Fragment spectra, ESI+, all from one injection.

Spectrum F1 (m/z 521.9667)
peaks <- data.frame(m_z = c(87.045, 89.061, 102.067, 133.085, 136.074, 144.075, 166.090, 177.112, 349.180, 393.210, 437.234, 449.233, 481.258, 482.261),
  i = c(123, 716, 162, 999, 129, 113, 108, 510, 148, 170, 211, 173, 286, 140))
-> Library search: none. No confident formula. Fragments with one fitting formula: 89.061 C4H9O2+, 87.045 C4H7O2+. Commonly read as 89.061 (polyethylene glycol unit), though other structures fit. Observed at 4.4 min.

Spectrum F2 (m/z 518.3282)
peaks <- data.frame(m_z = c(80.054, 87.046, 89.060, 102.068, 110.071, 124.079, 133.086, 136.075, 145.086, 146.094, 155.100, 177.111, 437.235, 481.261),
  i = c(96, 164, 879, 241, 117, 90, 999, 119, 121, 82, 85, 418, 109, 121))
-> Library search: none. No confident formula. Fragments with one fitting formula: 89.060 C4H9O2+, 87.046 C4H7O2+. Commonly read as 89.060 (polyethylene glycol unit), though other structures fit. Observed at 4.4 min.

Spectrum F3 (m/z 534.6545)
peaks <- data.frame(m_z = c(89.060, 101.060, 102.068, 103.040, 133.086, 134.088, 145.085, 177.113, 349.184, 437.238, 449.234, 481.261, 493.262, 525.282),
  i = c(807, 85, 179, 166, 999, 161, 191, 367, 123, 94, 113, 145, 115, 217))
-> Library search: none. No confident formula. Fragments with one fitting formula: 103.040 C4H7O3+, 89.060 C4H9O2+. Commonly read as 89.060 (polyethylene glycol unit), though other structures fit. Observed at 4.4 min.

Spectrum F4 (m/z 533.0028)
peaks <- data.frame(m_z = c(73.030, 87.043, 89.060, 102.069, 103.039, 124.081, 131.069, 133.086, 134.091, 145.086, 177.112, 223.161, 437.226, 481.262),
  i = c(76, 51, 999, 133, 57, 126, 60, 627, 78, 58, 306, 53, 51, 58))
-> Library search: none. No confident formula. Fragments with one fitting formula: 103.039 C4H7O3+, 89.060 C4H9O2+, 73.030 C3H5O2+. Commonly read as 89.060 (polyethylene glycol unit), though other structures fit. Observed at 4.4 min.

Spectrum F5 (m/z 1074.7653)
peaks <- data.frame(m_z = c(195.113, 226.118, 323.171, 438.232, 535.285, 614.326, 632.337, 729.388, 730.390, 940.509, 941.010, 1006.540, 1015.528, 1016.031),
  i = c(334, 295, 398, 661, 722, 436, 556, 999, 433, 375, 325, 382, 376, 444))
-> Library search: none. No confident formula. Observed at 4.5 min.

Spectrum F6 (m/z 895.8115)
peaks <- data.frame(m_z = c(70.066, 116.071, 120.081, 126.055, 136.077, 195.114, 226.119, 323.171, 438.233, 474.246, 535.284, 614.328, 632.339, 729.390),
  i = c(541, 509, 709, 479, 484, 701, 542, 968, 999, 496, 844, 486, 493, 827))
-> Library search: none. No confident formula. Fragments with one fitting formula: 116.071 C5H10NO2+, 70.066 C4H8N+. Commonly read as 70.066 (proline immonium), though other structures fit. Observed at 4.5 min.

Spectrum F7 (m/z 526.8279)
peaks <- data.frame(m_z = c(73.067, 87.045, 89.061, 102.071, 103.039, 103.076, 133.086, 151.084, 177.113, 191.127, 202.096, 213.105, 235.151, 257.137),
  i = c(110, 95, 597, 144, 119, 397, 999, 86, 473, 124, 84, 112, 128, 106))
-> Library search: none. No confident formula. Fragments with one fitting formula: 103.039 C4H7O3+, 89.061 C4H9O2+, 87.045 C4H7O2+. Commonly read as 89.061 (polyethylene glycol unit), though other structures fit. Observed at 4.8 min.

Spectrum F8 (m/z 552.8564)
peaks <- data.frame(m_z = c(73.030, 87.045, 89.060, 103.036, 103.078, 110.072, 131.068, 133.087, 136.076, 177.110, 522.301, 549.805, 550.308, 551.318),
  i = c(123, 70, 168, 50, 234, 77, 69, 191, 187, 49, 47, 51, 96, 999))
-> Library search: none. No confident formula. Fragments with one fitting formula: 89.060 C4H9O2+, 87.045 C4H7O2+, 73.030 C3H5O2+. Commonly read as 89.060 (polyethylene glycol unit), though other structures fit. Observed at 4.8 min.

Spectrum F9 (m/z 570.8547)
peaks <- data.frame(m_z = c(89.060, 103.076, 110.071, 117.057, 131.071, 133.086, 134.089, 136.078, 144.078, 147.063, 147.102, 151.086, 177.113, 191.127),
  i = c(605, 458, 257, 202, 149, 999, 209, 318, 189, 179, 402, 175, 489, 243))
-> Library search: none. No confident formula. Fragments with one fitting formula: 89.060 C4H9O2+. Commonly read as 89.060 (polyethylene glycol unit), though other structures fit. Observed at 4.8 min.

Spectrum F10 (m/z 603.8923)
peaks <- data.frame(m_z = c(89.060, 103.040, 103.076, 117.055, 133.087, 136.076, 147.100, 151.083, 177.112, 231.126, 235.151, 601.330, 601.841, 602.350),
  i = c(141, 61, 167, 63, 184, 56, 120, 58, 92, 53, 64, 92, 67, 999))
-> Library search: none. No confident formula. Fragments with one fitting formula: 117.055 C5H9O3+, 89.060 C4H9O2+. Observed at 5.0 min.

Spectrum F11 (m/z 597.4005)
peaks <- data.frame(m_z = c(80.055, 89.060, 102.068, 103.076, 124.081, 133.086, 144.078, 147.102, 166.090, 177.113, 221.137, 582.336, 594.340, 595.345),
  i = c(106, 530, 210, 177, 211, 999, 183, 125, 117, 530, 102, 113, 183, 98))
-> Best ion formula, uncertain: C33H57O9+. (p = 0.52). Observed at 5.2 min.
Fragment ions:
103.076: C5H11O2+
147.102: C7H15O3+

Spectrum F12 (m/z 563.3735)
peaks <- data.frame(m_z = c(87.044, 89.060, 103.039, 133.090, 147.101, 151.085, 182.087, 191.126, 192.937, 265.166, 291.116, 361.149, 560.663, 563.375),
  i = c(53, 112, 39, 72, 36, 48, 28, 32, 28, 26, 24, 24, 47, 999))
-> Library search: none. No confident formula. Fragments with one fitting formula: 103.039 C4H7O3+, 89.060 C4H9O2+, 87.044 C4H7O2+. Commonly read as 89.060 (polyethylene glycol unit), though other structures fit. Observed at 5.4 min.

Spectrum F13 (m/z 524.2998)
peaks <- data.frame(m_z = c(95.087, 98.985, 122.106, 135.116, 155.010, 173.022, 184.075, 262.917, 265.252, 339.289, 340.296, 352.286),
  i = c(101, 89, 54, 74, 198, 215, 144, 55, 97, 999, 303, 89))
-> Tentatively the lipid LPS 18:1 (C24H46NO9P, [M+H]+). (p = 0.66). Observed at 6.7 min.
Fragment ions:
98.985: H4O4P+
155.010: C3H8O5P+
173.022: C3H10O6P+
184.075: C5H15NO4P+
265.252: C18H33O+
339.289: C21H39O3+
352.286: C21H38NO3+

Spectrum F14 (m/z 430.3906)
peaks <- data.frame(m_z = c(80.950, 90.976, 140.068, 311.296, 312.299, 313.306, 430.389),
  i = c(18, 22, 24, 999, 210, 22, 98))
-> [M]+ of C25H52NO4; a weak lead is bis(2-hydroxyethyl)-methyl-(2-octadecanoyloxyethyl)azanium, CCCCCCCCCCCCCCCCCC(=O)OCC[N+](C)(CCO)CCO or something close to it. (p = 0.62). Observed at 7.3 min.
Ranked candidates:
bis(2-hydroxyethyl)-methyl-(2-octadecanoyloxyethyl)azanium, CCCCCCCCCCCCCCCCCC(=O)OCC[N+](C)(CCO)CCO as [M]+, p=0.62
2-(2-prop-2-enoxyethoxy)ethyl octadecanoate, C=CCOCCOCCOC(=O)CCCCCCCCCCCCCCCCC as [M+NH4]+, p=0.04
2-[2-[2-(methylamino)ethoxy]ethoxy]ethyl octadecanoate, CCCCCCCCCCCCCCCCCC(=O)OCCOCCOCCNC as [M+H]+, p=0.03
other, p=0.31
Fragment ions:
311.296: C20H39O2+
430.389: precursor

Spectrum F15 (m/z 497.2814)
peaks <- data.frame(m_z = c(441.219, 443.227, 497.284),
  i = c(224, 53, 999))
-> [M+Na]+ of C28H43O4P; best candidate, uncertain: bis(2,4-ditert-butylphenyl) hydrogen phosphate, CC(C)(C)c1ccc(OP(=O)(O)Oc2ccc(C(C)(C)C)cc2C(C)(C)C)c(C(C)(C)C)c1. Another ion of the same compound would help confirm this. (p = 0.53). Observed at 7.9 min.
Fragment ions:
441.219: C24H35NaO4P+ loss of C4H8
497.284: precursor

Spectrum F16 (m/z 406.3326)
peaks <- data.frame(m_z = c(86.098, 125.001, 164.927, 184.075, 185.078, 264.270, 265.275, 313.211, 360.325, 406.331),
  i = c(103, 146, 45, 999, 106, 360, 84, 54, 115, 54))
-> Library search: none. Candidate ion formulas, none certain: C25H44NO3+ (52% of fragment height). Top candidate: [M+H]+ of C25H43NO3. Under C25H44NO3+: assigned ions: 264.270 C18H34N+, 86.098 C5H12N+. Observed at 8.6 min.

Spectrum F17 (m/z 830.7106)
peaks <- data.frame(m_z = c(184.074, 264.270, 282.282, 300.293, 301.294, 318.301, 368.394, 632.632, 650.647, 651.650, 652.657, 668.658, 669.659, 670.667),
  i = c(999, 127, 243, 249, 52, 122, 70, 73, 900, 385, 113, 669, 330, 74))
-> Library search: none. No confident formula. Precursor loses C6H10O5 to 668.658, C6H12O6 to 650.647. Observed at 9.4 min.

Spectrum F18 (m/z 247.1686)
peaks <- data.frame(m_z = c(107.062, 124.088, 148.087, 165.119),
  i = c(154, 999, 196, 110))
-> Best ion formula, uncertain: C12H19N6+. (p = 0.74). Observed at 9.5 min.
Fragment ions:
107.062: C6H7N2+
124.088: C6H10N3+
148.087: C8H10N3+ loss of C4H9N3

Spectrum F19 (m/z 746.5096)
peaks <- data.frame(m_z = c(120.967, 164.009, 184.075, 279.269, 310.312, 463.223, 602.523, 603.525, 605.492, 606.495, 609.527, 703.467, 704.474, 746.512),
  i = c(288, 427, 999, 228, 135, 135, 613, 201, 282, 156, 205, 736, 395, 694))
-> Best ion formula, uncertain: C41H74NNaO7P+. (p = 0.77). Observed at 9.8 min.
Fragment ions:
164.009: C2H8NNaO4P+
310.312: C20H40NO+
463.223: C23H37NaO6P+
605.492: C39H66NaO3+
606.495: C40H64NO3+
609.527: C39H70NaO3+
703.467: C39H69NaO7P+ loss of C2H5N
704.474: C39H70NaO7P+•
746.512: precursor

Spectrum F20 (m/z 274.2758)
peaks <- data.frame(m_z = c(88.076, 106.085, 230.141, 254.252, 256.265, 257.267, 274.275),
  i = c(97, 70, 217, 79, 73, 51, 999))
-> C16H36NO2+; most likely C16H35NO2 as [M+H]+. No structure assigned. Observed at 10.0 min.

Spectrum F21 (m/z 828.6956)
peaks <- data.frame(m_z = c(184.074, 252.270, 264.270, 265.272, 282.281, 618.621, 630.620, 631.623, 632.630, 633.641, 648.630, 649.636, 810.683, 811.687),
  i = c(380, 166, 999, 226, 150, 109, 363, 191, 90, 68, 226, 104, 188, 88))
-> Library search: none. No confident formula. Precursor loses H2O to 810.683, C6H12O6 to 648.630. Observed at 10.0 min.

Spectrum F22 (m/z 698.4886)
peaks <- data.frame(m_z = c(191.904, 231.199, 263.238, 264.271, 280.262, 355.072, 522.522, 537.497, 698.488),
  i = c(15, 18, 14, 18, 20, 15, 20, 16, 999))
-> Best ion formula, uncertain: C38H68NO10+. Observed at 10.0 min.

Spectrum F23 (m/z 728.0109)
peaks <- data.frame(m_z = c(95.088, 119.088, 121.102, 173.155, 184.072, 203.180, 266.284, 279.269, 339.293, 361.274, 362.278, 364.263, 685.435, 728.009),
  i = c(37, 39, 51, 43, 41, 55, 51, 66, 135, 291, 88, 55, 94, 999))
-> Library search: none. No confident formula. Fragments with one fitting formula: 173.155 C10H21O2+, 121.102 C9H13+. Observed at 10.1 min.

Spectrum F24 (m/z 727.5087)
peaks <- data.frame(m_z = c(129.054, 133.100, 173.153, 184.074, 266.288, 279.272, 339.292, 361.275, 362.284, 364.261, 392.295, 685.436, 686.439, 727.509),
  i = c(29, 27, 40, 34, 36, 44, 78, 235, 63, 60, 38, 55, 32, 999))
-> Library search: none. No confident formula. Observed at 10.2 min.

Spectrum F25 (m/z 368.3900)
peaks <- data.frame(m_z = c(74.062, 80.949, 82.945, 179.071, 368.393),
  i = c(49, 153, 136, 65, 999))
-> Best ion formula, uncertain: C24H50NO+. A better scan would help confirm this. Observed at 10.4 min.

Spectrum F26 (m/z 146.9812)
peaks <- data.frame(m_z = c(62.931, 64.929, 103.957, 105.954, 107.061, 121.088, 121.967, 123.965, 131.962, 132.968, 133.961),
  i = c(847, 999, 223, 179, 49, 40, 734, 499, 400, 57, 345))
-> Likely inorganic or metal-containing ion. (p = 0.80). Observed at 10.4 min.

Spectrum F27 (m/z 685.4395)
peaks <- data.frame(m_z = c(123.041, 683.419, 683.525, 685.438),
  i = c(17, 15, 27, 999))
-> Best ion formula, uncertain: C42H63NaO4P+. Another ion of the same compound would help confirm this. Observed at 11.0 min.

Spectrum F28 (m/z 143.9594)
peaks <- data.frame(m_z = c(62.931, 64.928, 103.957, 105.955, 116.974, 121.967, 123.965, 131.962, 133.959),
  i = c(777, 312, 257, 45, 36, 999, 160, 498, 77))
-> Likely inorganic or metal-containing ion. (p = 0.80). Observed at 11.4 min.

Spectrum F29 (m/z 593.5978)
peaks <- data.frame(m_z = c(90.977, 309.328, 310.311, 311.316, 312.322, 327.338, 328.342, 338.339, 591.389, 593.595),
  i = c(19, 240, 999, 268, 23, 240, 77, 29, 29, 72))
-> Likely CCCCCCCCCCCCCCCCCC(=O)NCCNC(=O)CCCCCCCCCCCCCCCCC or a close isomer (C38H76N2O2, [M+H]+). Class: Fatty Acyls. (p = 0.75). Observed at 11.9 min.
Ranked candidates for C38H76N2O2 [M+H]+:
CCCCCCCCCCCCCCCCCC(=O)NCCNC(=O)CCCCCCCCCCCCCCCCC, p=0.75
other, p=0.25
Fragment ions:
309.328: C20H41N2+
310.311: C20H40NO+
327.338: C20H43N2O+
593.595: precursor

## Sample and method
Source: Homo sapiens
Instrument: maXis
Time: time point 8
Extract: methanol
Material: saliva
Dataset: SEED - Saliva Metabolomics
